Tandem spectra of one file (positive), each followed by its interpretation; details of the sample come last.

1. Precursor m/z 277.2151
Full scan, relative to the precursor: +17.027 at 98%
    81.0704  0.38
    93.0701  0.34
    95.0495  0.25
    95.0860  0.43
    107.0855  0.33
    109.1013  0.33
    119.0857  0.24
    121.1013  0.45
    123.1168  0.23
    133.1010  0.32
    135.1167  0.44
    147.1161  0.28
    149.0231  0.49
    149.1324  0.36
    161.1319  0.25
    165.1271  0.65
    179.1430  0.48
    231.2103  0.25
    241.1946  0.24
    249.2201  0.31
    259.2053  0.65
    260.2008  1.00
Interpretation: Mass differences fit H2O to 259.2053, CO to 249.2201, 2 H2O to 241.1946, CH2O2 to 231.2103. Fragments with one fitting formula: 165.1271 C11H17O+, 149.1324 C11H17+, 135.1167 C10H15+, 121.1013 C9H13+, 95.0860 C7H11+. Formula: undetermined. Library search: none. RT 1.0 min. Collision energy 25.

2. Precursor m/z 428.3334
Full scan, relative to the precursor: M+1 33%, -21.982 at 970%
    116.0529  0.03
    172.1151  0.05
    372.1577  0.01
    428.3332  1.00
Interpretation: Composition C22H47NNaO5+; not identified further. This ion alone may not settle the call. RT 1.1 min. Collision energy 25.

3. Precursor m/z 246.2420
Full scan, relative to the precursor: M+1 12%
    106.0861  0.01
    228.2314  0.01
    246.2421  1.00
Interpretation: Mass differences fit H2O to 228.2314. Composition C14H32NO2+; not identified further. Likely class: Fatty Acyls. Confidence 1.00. RT 1.1 min. Collision energy 25.

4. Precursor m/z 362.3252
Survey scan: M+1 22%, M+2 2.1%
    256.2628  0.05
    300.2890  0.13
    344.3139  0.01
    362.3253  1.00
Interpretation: C20H44NO4+; most likely C20H43NO4 as [M+H]+. No structure assigned. Likely class: Organonitrogen compounds. Confidence 0.87. RT 1.1 min. Collision energy 25.
Structure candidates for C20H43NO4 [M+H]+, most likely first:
CCCCCCCCCCCCN(CCOCCO)CCOCCO, p=36%
none of these, p=64%

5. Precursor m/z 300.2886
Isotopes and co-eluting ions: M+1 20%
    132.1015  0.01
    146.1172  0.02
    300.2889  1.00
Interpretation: Fragments: 146.1172 C7H16NO2+, 132.1015 C6H14NO2+. Composition C18H38NO2+; not identified further. Confidence 1.00. RT 1.1 min. Collision energy 25.

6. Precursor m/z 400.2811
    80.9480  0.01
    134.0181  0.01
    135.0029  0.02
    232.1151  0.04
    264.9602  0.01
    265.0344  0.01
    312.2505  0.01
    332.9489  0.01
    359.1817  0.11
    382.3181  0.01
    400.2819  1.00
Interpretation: Composition C20H43KNO4+; not identified further. This ion alone may not settle the call. RT 1.1 min. Collision energy 25.

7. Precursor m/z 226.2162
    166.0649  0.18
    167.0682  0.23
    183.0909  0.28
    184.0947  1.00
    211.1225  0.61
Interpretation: Ion formula probably C14H28NO+. This ion alone may not settle the call. RT 1.1 min. Collision energy 25.

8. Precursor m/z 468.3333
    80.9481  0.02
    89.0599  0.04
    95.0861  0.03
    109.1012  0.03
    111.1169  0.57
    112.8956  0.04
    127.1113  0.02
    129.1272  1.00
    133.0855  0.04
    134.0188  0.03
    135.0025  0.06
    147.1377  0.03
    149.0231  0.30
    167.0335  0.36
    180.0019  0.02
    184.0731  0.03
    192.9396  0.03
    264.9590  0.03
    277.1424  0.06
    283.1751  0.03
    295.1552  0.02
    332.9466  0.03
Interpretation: Fragments with one fitting formula: 129.1272 C8H17O+, 111.1169 C8H15+. Formula: undetermined. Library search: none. RT 1.1 min. Collision energy 25.

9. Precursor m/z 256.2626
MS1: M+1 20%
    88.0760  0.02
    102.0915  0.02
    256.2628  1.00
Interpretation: C16H34NO+; most likely C16H33NO as [M+H]+. No structure assigned. Confidence 0.90. RT 1.1 min. Collision energy 25.
Structure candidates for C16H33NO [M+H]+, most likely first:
Palmitamide, CCCCCCCCCCCCCCCC(N)=O, p=26%
N-methylpentadecanamide, CCCCCCCCCCCCCCC(=O)NC, p=4%
N-tetradecylacetamide, CCCCCCCCCCCCCCNC(C)=O, p=4%
none of these, p=66%

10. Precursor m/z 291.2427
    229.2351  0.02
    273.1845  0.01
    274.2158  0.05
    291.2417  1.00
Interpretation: Mass differences fit NH3 to 274.2158. Ion formula probably C18H31N2O+. Confidence 0.63. RT 1.1 min. Collision energy 25.

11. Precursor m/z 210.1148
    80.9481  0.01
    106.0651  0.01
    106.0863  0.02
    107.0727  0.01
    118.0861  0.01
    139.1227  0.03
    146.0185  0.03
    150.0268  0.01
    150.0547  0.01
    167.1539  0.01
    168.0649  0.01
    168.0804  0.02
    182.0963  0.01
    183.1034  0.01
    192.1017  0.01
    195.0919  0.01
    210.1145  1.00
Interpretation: Mass differences fit HCN to 183.1034. Fragments with one fitting formula: 118.0861 C5H12NO2+, 106.0863 C4H12NO2+. Formula: undetermined. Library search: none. RT 1.1 min. Collision energy 25.

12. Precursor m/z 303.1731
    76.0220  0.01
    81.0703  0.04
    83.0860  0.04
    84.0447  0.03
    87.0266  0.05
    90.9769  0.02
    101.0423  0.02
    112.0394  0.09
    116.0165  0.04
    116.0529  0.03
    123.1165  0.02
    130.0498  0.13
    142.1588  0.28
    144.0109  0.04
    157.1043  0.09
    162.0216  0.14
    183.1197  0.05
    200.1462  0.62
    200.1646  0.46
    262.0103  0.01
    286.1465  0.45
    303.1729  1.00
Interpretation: Mass differences fit NH3 to 286.1465. Assigned ions: 286.1465 C14H24NO3S+, 200.1646 C11H22NO2+, 200.1462 C11H22NS+. Likely 2-[(2-octyl-1,3-thiazolidine-4-carbonyl)amino]acetic acid, CCCCCCCCC1NC(C(=O)NCC(=O)O)CS1 or a close isomer (C14H26N2O3S, [M+H]+). Likely class: Carboxylic acids and derivatives. Confidence 0.72. RT 1.1 min. Collision energy 25.
Structure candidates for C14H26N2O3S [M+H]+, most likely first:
2-[(2-octyl-1,3-thiazolidine-4-carbonyl)amino]acetic acid, CCCCCCCCC1NC(C(=O)NCC(=O)O)CS1, p=72%
none of these, p=28%

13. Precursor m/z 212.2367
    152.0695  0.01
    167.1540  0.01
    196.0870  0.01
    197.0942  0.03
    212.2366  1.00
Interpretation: Composition C14H30N+; not identified further. May be an in-source fragment. RT 1.1 min. Collision energy 25.

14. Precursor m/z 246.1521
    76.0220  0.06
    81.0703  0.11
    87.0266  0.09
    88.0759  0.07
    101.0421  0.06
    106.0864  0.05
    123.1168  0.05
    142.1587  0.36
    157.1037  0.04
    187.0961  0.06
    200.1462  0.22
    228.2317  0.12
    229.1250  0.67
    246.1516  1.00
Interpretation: Mass differences fit CH2O2 to 200.1462. Tentatively 2-octyl-1,3-thiazolidine-4-carboxylic acid, CCCCCCCCC1NC(C(=O)O)CS1 (C12H23NO2S, [M+H]+). Likely class: Carboxylic acids and derivatives. Confidence 0.69. RT 1.2 min. Collision energy 25.
Structure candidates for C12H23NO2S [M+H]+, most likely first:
2-octyl-1,3-thiazolidine-4-carboxylic acid, CCCCCCCCC1NC(C(=O)O)CS1, p=69%
none of these, p=31%

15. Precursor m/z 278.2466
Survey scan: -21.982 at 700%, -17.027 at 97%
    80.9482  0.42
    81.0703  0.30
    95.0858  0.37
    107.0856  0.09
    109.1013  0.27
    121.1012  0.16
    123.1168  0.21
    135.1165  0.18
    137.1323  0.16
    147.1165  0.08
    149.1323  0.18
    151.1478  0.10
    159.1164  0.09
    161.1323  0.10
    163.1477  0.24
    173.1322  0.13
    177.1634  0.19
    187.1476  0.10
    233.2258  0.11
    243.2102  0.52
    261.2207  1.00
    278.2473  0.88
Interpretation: Mass differences fit NH3 to 261.2207, H2O + NH3 to 243.2102, CH3NO to 233.2258. Ion formula probably C18H32NO+. Confidence 0.80. RT 1.2 min. Collision energy 25.

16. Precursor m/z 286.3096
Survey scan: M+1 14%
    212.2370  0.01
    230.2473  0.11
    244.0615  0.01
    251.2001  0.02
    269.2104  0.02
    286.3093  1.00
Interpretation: Mass differences fit C4H8 to 230.2473. C18H40NO+; most likely C18H39NO as [M+H]+. No structure assigned. A better scan would help confirm this. Confidence 0.87. RT 1.2 min. Collision energy 25.

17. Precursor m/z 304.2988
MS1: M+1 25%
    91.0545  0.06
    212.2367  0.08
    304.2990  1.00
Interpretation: Fragment formulas: 212.2367 C14H30N+, 91.0545 C7H7+. [M]+ of C21H38N: Benzododecinium, CCCCCCCCCCCC[N+](C)(C)Cc1ccccc1, or an isomer much like it. Likely class: Benzene and substituted derivatives. Confidence 0.97. RT 1.2 min. Collision energy 25.
Structure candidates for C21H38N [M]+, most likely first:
Benzododecinium, CCCCCCCCCCCC[N+](C)(C)Cc1ccccc1, p=97%
none of these, p=3%

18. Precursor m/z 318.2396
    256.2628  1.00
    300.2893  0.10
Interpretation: Composition C18H33NNaO2+; not identified further. This ion alone may not settle the call. The spectrum may be mixed. RT 1.2 min. Collision energy 25.

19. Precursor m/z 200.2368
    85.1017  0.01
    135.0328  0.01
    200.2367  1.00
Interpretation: Composition C13H30N+; not identified further. A better scan would help confirm this. Confidence 0.94. RT 1.2 min. Collision energy 25.

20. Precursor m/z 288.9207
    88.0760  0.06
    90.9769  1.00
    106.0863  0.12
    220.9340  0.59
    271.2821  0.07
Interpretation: Reads as inorganic or metal-containing ion. Confidence 0.65. The spectrum may be mixed. RT 1.2 min. Collision energy 25.

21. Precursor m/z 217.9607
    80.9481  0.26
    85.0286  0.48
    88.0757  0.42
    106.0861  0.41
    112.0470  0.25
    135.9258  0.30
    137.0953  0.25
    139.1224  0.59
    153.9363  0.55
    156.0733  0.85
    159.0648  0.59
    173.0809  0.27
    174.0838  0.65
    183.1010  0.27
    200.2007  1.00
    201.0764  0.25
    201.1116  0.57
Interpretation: Formula: undetermined. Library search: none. RT 1.2 min. Collision energy 25.

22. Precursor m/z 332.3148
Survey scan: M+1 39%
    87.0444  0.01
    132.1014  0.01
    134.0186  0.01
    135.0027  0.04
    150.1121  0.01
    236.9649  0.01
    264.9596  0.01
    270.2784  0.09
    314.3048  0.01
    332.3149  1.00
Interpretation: C19H42NO3+; most likely C19H41NO3 as [M+H]+. No structure assigned. Confidence 0.81. RT 1.2 min. Collision energy 25.
Structure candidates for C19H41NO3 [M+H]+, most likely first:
CCCCCCCCCCCCCN(CCO)CCOCCO (in silico), p=20%
none of these, p=80%

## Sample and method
Species: Homo sapiens
MS platform: ABI Sciex 6600 TripleTOF
Sample metadata: strain: PLC/PRF/5 (PLC) hepatocellular carcinoma cell line; material: Cultured cells; genotype: wild type; chromatography: HILIC; ACQUITY UPLC BEH Amide (100 x 2.1mm,1.7um)
Title: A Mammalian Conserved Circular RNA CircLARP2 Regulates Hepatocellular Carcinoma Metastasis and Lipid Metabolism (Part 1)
